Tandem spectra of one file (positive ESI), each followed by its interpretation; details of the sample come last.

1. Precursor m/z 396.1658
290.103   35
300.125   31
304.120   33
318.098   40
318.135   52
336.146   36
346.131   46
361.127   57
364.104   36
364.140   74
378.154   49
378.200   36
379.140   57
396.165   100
Neutral losses: NH3 to 379.140, H2O to 378.154, CH4O to 364.140, C2H4O2 to 336.146. Fragments: 379.140 C19H23O8+, 364.140 C18H22NO7+. Composition C19H26NO8+; not identified further. Retention time: 4.5 min.

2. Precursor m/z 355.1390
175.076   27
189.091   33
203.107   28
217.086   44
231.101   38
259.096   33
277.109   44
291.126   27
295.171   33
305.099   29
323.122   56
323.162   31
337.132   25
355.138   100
Neutral losses: C6H12O6 to 175.076. Main product ions: 259.096 C15H15O4+, 217.086 C13H13O3+. Likely formula C17H22O8 ([M+H]+, ion C17H23O8+). Estimated probability 0.95. Retention time: 4.8 min.

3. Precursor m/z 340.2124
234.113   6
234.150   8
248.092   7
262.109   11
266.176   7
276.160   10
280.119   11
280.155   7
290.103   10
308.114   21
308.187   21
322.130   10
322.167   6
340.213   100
Neutral losses: CH4O to 308.187. Main product ions: 308.187 C17H26NO4+, 276.160 C16H22NO3+, 266.176 C15H24NO3+, 234.150 C14H20NO2+. Ion formula probably C18H30NO5+. Retention time: 4.6 min.

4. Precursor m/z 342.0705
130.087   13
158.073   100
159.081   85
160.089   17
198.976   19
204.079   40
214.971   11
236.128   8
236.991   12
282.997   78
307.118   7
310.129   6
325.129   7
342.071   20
Neutral losses: C3H9N to 282.997. Assigned ions: 282.997 C12H12BrO3+, 198.976 C8H8BrO+, 159.081 C11H11O+. Ion formula probably C15H21BrNO3+. Estimated probability 0.65. Retention time: 4.5 min.

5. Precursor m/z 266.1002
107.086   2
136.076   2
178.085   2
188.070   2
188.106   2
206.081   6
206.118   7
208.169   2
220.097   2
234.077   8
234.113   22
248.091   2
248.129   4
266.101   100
Composition C11H17NNaO5+; not identified further. Another ion of the same compound would help confirm this. Retention time: 4.8 min.

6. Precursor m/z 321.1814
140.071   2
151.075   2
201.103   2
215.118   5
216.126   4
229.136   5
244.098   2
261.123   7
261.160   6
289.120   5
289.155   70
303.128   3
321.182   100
Neutral losses: CH4O to 289.155. Ranked ion formulas (unconfirmed): C17H25N2O4+ (65% of fragment height). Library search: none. Retention time: 4.7 min.

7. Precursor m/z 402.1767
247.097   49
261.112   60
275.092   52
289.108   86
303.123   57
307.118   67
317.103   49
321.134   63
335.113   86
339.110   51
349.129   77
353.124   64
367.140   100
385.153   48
Neutral losses: H2O + NH3 to 367.140. Assigned ions: 349.129 C18H21O7+, 335.113 C17H19O7+, 289.108 C16H17O5+. Likely formula C18H24O9 ([M+NH4]+, ion C18H28NO9+). Estimated probability 0.97. Retention time: 4.5 min.

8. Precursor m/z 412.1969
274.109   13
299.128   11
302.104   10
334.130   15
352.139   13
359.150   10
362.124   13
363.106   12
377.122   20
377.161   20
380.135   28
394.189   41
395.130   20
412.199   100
Peaks explained: 352.139 C17H22NO7+, 334.130 C17H20NO6+, 299.128 C18H19O4+. Ion formula probably C20H30NO8+. Retention time: 4.7 min.

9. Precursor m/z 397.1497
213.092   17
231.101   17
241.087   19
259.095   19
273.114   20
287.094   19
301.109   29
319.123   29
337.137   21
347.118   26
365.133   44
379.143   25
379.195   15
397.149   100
Composition C19H25O9+; not identified further. Another ion of the same compound would help confirm this. Retention time: 4.7 min.

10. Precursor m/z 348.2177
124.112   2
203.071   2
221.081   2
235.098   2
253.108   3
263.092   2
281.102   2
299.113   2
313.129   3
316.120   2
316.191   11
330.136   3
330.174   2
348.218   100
Neutral losses: CH4O to 316.191. Peaks explained: 316.191 C19H26NO3+, 124.112 C8H14N+. Ion formula probably C20H30NO4+. Estimated probability 0.59. Retention time: 4.6 min.

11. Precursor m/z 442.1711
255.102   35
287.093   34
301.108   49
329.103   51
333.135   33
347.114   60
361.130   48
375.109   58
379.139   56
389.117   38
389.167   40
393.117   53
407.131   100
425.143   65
Fragments: 379.139 C19H23O8+, 375.109 C19H19O8+. Composition C20H28NO10+; not identified further. Retention time: 4.5 min.

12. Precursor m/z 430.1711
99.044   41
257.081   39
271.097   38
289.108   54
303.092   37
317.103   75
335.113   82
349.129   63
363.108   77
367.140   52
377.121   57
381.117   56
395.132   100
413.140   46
Likely formula C19H24O10 ([M+NH4]+, ion C19H28NO10+). Estimated probability 0.94. Retention time: 4.7 min.

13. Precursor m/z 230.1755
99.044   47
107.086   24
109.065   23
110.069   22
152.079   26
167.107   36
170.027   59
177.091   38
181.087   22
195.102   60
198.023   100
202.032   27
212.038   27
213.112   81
Peaks explained: 167.107 C10H15O2+, 99.044 C5H7O2+. Composition C12H24NO3+; not identified further. Retention time: 4.6 min.

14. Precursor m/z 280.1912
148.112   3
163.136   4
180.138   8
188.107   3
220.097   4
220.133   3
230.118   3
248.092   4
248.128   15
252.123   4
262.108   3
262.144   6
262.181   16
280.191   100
Neutral losses: H2O to 262.181. Assigned ions: 262.181 C16H24NO2+, 180.138 C11H18NO+. Composition C16H26NO3+; not identified further. Retention time: 4.5 min.

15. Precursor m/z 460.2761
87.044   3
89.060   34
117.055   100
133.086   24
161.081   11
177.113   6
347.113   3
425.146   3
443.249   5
Fragments: 117.055 C5H9O3+, 89.060 C4H9O2+. Likely COC(=O)COCCOCCOCCOCCOCCOCCOCCOCCO (C19H38O11, [M+NH4]+). Likely class: Carboxylic acids and derivatives. Estimated probability 0.73. Retention time: 4.6 min.
Possible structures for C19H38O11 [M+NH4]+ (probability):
- COC(=O)COCCOCCOCCOCCOCCOCCOCCOCCO, p=73%
- O=C(O)CCOCCOCCOCCOCCOCCOCCOCCOCCO, p=5%
- not listed, p=22%

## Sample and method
Source given for the study: environmental samples
MS platform: Q Exactive
Study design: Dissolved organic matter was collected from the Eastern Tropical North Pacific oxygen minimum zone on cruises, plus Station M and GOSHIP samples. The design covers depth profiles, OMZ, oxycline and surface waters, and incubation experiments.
Extract: solid phase extraction (PPL), methanol
Setting: Station M
Method: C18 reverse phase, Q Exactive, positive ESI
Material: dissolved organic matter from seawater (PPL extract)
Title: Lab ETNP 2017 and 2018
Accession: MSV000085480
